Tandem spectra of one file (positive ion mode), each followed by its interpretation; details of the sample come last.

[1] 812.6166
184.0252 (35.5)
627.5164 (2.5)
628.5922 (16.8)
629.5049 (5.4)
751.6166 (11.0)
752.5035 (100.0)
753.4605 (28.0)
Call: Ion formula C46H87NO8P+; adduct and structure open. This scan alone may not settle the call. Some main peaks are unassigned, so the spectrum may be mixed. RT 1320 s.

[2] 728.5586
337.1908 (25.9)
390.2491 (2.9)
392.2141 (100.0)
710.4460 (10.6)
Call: Best ion formula, uncertain: C41H79NO7P+. RT 1322 s.

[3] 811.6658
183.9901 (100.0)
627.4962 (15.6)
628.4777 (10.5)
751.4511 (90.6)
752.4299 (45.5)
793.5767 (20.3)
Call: Best ion formula, uncertain: C47H92N2O6P+. This scan alone may not settle the call. Some main peaks are unassigned, so the spectrum may be mixed. RT 1327 s.

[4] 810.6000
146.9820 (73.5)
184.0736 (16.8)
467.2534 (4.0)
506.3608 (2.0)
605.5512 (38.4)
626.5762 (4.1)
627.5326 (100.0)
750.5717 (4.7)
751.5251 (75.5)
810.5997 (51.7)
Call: Best ion formula, uncertain: C44H86NNaO8P+. This scan alone may not settle the call. Confidence 0.73. RT 1327 s.
Annotated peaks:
146.9820 C2H5NaO4P+
605.5512 C39H73O4+
751.5251 C41H77NaO8P+
810.5997 C44H86NNaO8P+ precursor

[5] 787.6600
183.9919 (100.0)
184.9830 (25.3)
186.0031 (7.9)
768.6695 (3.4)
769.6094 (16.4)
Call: Best ion formula, uncertain: C45H90N2O6P+. What was isolated is the M+2 isotope of that ion. Confidence 0.51. RT 1340 s.

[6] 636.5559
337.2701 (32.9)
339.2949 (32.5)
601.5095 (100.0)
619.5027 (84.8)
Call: Best ion formula, uncertain: C39H74NO5+. This scan alone may not settle the call. RT 1340 s.

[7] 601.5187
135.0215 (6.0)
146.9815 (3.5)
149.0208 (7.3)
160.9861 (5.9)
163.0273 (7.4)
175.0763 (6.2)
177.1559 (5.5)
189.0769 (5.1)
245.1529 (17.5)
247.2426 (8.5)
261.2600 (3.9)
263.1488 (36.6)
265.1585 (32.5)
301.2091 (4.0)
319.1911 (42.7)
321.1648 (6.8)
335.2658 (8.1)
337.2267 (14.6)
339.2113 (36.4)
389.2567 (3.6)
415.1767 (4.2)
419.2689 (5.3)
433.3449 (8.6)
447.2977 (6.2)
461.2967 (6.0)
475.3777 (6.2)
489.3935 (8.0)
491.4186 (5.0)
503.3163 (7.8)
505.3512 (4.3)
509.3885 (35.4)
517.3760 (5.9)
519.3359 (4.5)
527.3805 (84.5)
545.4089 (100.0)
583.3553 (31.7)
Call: Best ion formula, uncertain: C39H69O4+. This scan alone may not settle the call. Some main peaks are unassigned, so the spectrum may be mixed. RT 1343 s.

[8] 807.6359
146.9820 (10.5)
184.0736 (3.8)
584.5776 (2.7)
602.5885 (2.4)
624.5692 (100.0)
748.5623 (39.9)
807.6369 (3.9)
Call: Tentatively the lipid SM 40:2;O2 (C45H89N2O6P, [M+Na]+). Confidence 0.51. RT 1346 s.
Annotated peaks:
146.9820 C2H5NaO4P+
624.5692 C40H75NNaO2+
748.5623 C42H80NNaO6P+
807.6369 C45H89N2NaO6P+ precursor

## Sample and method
Source: Homo sapiens
Acquired on: LTQ Velos ETD
Sample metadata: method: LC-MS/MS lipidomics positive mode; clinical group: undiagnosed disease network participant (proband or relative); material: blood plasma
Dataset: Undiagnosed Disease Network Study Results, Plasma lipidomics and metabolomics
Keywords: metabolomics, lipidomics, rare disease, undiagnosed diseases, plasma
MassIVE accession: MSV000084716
